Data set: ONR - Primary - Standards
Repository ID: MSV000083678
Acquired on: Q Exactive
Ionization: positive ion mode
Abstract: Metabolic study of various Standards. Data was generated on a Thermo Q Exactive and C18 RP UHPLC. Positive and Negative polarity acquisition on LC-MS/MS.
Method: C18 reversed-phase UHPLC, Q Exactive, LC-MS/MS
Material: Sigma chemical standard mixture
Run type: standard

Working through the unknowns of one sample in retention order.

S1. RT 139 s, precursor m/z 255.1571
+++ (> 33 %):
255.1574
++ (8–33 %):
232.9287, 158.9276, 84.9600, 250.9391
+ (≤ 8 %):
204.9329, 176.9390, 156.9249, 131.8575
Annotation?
Likely inorganic or metal-containing ion. This scan alone may not settle the call.

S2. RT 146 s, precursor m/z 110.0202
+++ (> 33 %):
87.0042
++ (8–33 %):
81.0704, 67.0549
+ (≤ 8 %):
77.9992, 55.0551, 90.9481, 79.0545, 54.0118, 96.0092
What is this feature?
No confident match or formula.

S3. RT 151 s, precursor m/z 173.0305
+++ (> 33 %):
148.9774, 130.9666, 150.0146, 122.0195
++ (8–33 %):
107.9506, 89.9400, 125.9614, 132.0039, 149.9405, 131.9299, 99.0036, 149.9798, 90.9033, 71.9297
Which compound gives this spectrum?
Likely inorganic or metal-containing ion.

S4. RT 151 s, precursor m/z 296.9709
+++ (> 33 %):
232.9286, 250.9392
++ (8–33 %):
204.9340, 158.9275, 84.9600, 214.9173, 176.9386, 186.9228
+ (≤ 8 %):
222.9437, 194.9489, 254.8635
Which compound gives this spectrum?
Likely inorganic or metal-containing ion.

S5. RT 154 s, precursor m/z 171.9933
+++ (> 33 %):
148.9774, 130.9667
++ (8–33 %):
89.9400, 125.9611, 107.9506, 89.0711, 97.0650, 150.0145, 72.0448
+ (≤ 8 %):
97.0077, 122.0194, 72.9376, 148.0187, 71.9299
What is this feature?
Likely inorganic or metal-containing ion.

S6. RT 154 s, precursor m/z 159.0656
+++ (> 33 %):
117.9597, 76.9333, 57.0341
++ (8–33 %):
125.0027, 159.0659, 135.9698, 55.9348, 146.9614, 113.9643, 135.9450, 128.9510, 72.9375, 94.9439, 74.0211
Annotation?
Ion C7H11O4+, likely [M+H]+ of C7H10O4; structure open.

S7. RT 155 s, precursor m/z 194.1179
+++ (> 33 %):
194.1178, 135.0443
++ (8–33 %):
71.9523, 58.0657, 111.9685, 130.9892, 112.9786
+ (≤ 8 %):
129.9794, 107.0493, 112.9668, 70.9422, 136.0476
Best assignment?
Ion C11H16NO2+, likely [M]+ of C11H16NO2; structure open.
Structure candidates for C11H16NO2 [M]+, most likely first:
  0.48 (4-carboxyphenyl)methyl-trimethylazanium, C[N+](C)(C)Cc1ccc(C(=O)O)cc1
  0.03 (3-carboxyphenyl)methyl-trimethylazanium, C[N+](C)(C)Cc1cccc(C(=O)O)c1
  0.49 other
Peak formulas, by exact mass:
  194.1178 = C11H16NO2+ (precursor)
  135.0443 = C8H7O2+ loss of C3H9N
  107.0493 = C7H7O+ loss of C4H9NO
  58.0657 = C3H8N+ loss of C8H8O2

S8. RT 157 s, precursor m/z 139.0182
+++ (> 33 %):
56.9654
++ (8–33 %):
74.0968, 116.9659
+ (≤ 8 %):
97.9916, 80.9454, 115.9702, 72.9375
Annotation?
Likely inorganic or metal-containing ion.

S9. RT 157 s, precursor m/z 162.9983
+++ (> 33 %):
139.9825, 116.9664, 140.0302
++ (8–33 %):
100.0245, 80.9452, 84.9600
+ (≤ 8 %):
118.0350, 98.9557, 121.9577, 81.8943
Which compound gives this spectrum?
Likely inorganic or metal-containing ion.

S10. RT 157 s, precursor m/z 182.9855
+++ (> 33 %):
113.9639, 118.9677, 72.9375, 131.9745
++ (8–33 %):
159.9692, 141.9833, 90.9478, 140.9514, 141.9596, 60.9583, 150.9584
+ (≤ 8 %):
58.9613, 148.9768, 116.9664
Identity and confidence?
Likely inorganic or metal-containing ion.

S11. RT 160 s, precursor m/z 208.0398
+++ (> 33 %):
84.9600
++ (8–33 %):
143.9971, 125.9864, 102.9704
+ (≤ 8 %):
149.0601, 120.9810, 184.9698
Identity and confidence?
Reads as calcium adduct ion (CaC7H10N3O2+).

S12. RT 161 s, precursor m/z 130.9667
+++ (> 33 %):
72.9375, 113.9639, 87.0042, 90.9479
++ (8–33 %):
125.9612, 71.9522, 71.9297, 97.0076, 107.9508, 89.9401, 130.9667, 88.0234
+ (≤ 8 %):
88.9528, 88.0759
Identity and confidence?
Likely inorganic or metal-containing ion.

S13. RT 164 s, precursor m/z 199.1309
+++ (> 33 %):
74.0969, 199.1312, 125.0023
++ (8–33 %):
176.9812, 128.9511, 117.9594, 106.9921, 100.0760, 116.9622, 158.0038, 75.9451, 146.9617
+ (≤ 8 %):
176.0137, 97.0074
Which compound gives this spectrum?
No annotation.

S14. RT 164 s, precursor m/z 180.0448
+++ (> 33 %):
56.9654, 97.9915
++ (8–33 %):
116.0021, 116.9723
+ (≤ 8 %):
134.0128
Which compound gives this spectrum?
Reads as calcium adduct ion (CaC6H10N3O+).

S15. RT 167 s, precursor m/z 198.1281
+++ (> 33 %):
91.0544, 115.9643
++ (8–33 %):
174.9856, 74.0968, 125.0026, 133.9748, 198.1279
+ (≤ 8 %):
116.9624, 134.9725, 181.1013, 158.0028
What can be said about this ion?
The ion is C14H16N+. This scan alone may not settle the call.
